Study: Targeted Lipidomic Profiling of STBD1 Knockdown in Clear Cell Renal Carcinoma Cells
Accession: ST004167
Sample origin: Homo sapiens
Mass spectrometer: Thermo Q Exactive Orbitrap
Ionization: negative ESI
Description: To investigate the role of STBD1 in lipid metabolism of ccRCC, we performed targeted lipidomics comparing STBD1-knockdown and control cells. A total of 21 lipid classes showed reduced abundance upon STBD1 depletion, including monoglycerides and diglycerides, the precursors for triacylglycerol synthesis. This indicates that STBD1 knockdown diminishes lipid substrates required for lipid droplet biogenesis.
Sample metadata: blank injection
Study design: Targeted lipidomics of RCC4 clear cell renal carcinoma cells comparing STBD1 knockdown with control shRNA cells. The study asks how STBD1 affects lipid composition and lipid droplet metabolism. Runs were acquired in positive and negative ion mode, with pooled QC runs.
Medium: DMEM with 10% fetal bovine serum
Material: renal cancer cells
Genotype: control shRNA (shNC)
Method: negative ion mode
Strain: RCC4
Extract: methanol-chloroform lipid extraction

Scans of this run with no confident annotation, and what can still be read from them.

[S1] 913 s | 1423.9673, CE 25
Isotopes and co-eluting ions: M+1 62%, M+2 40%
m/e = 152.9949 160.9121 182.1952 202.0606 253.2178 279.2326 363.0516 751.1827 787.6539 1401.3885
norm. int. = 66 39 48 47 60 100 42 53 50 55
assignment = [C3H6O5P-] - - - [C16H29O2-] [C18H31O2-] [C20H11O7-] - - -
What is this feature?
C79H141O17P2-; most likely C79H142O17P2 as [M-H]-. No structure assigned. Likely class: Glycerophospholipids. A better scan would help confirm this. (p = 0.77)

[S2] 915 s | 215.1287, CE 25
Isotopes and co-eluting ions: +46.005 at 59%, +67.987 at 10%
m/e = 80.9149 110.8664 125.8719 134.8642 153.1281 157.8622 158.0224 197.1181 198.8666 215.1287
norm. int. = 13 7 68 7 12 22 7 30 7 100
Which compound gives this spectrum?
C11H19O4-; most likely C11H20O4 as [M-H]-. No structure assigned.

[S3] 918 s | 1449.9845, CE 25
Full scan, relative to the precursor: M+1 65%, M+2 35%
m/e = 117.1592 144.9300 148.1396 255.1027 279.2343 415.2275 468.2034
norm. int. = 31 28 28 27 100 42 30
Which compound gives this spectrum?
Tentative composition C81H143O17P2-. A better scan would help confirm this.

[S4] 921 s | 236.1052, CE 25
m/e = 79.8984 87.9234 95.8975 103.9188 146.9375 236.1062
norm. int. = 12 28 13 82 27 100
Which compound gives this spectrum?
Reads as inorganic or metal-containing ion. A better scan would help confirm this. (p = 0.78) The spectrum may be mixed.

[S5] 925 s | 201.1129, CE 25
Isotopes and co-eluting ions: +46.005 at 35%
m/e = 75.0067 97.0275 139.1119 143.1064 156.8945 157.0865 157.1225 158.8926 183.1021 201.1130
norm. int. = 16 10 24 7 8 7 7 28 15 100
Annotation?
Tentative composition C10H17O4-. A better scan would help confirm this.

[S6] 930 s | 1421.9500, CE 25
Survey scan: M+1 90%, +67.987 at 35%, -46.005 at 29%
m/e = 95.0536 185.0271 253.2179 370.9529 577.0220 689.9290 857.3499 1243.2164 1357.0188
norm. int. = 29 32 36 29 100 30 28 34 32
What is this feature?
Tentative composition C77H140NaO17P2-. Another ion of the same compound would help confirm this. Much of the strong signal is not assigned to this ion.

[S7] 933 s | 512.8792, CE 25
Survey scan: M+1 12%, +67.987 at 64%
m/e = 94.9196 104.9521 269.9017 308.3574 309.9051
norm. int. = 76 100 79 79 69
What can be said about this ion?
Reads as inorganic or metal-containing ion. (p = 0.65)

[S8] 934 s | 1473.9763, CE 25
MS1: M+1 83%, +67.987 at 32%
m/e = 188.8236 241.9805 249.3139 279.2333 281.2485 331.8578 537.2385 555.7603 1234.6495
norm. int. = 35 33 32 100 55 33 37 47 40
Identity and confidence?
Tentative composition C81H144NaO17P2-. Another ion of the same compound would help confirm this. Much of the strong signal is not assigned to this ion.

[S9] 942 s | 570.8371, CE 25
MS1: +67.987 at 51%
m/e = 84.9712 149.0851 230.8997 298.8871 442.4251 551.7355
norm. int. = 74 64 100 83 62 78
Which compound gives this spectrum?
Reads as inorganic or metal-containing ion. (p = 0.65)

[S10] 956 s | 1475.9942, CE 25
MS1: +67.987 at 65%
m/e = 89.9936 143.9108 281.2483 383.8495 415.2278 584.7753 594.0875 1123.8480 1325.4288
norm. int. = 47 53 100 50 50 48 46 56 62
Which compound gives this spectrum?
Tentative composition C81H146NaO17P2-. Another ion of the same compound would help confirm this. Much of the strong signal is not assigned to this ion.

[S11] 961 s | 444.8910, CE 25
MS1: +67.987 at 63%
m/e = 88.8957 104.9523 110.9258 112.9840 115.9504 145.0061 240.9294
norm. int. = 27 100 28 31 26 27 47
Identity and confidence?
Reads as inorganic or metal-containing ion. (p = 0.65)

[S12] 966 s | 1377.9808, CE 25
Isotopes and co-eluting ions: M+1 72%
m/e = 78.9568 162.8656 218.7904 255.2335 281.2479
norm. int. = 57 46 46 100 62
assignment = - - - [C16H31O2-] [C18H33O2-]
What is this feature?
Tentative composition C75H143O17P2-. (p = 0.53)

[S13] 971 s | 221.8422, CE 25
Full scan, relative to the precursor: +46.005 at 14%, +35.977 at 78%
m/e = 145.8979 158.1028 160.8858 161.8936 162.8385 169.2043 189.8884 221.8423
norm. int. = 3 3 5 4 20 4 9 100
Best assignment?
Reads as inorganic or metal-containing ion. (p = 0.80)

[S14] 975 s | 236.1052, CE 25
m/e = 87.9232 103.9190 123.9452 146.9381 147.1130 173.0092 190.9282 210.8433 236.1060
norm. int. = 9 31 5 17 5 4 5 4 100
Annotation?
Reads as inorganic or metal-containing ion. (p = 0.80) The spectrum may be mixed.

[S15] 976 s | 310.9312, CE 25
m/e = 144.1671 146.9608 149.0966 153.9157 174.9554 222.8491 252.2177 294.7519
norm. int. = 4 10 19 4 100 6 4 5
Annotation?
Reads as inorganic or metal-containing ion. (p = 0.65) The spectrum may be mixed.

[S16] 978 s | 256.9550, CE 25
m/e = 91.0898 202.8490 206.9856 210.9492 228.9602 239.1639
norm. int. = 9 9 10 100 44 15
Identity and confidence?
Reads as inorganic or metal-containing ion. (p = 0.80) The spectrum may be mixed.

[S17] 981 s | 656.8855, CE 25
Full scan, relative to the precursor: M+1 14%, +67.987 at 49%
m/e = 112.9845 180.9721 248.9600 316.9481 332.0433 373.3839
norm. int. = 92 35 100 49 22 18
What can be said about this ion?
Reads as inorganic or metal-containing ion. (p = 0.80)

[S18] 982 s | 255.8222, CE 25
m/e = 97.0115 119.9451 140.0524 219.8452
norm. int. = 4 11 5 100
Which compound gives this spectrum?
Reads as inorganic or metal-containing ion. (p = 0.65)

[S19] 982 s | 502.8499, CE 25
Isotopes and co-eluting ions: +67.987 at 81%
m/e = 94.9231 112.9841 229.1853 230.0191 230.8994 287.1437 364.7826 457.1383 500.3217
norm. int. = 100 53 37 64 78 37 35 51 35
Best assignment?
Reads as inorganic or metal-containing ion. A better scan would help confirm this. (p = 0.78)

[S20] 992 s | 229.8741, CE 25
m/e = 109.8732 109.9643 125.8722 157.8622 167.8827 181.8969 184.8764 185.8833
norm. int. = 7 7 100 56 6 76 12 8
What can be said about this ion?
Reads as inorganic or metal-containing ion. (p = 0.80) The spectrum may be mixed.

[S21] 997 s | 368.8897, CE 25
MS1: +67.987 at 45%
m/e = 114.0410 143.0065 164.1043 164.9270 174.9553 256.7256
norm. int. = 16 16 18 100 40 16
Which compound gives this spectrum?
Reads as inorganic or metal-containing ion. (p = 0.65)

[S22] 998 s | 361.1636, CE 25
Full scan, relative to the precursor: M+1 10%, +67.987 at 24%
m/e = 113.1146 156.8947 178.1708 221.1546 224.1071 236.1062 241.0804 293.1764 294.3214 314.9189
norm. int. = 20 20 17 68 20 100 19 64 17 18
assignment = - - - [C14H21O2-] - [C13H16O4-•] - [C17H25O4-] - -
What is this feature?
C18H26NaO6-; most likely C17H26O4 as [M-H+HCOONa]-. No structure assigned. Another ion of the same compound would help confirm this. (p = 0.87)

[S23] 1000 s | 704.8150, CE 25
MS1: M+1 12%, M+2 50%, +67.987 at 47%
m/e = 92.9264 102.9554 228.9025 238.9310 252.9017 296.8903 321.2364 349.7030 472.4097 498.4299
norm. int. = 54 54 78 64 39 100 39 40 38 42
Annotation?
Likely salt cluster ion: C9H9O18Cl2Na10-. A better scan would help confirm this. (p = 0.90)

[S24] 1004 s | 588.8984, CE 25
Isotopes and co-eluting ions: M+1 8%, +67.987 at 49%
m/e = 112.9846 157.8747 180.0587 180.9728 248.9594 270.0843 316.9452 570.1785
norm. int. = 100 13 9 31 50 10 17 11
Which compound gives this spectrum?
Reads as inorganic or metal-containing ion. (p = 0.80)

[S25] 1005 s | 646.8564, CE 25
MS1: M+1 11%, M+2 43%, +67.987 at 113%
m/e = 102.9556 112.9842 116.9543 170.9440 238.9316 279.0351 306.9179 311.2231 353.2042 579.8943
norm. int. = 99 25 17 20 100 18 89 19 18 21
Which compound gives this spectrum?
Reads as inorganic or metal-containing ion. (p = 0.80)

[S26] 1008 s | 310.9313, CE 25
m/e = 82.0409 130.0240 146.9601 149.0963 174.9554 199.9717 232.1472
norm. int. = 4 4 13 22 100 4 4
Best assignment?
Reads as inorganic or metal-containing ion. (p = 0.80) The spectrum may be mixed.

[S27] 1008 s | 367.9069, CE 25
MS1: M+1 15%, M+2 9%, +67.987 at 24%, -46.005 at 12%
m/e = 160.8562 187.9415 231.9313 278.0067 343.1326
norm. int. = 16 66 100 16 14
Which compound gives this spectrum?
Reads as inorganic or metal-containing ion. (p = 0.65)

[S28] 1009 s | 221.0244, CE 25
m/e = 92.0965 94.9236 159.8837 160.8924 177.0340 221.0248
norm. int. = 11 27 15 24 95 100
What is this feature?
Reads as inorganic or metal-containing ion. (p = 0.80)

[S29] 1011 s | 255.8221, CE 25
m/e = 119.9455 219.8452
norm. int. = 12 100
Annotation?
Reads as inorganic or metal-containing ion. A better scan would help confirm this. (p = 0.78)

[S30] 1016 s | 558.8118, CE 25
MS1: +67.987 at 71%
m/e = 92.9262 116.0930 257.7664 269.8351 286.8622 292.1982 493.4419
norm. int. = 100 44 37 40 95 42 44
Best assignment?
Reads as inorganic or metal-containing ion. (p = 0.65)

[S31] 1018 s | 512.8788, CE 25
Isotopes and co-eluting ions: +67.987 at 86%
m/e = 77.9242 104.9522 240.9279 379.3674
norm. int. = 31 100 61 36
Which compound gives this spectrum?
Reads as inorganic or metal-containing ion. (p = 0.65)

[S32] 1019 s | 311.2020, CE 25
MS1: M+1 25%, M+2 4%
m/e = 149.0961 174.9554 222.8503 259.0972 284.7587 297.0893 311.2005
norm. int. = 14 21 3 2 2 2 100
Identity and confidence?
C21H27O2-; most likely C21H28O2 as [M-H]-. No structure assigned.

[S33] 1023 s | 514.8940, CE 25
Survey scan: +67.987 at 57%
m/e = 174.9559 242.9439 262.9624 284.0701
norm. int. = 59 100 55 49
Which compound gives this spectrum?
Reads as inorganic or metal-containing ion. (p = 0.65)

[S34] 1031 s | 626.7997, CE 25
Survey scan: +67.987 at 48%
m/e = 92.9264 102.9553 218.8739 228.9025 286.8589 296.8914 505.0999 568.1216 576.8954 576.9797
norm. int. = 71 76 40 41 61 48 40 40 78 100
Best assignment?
Reads as inorganic or metal-containing ion. (p = 0.65)
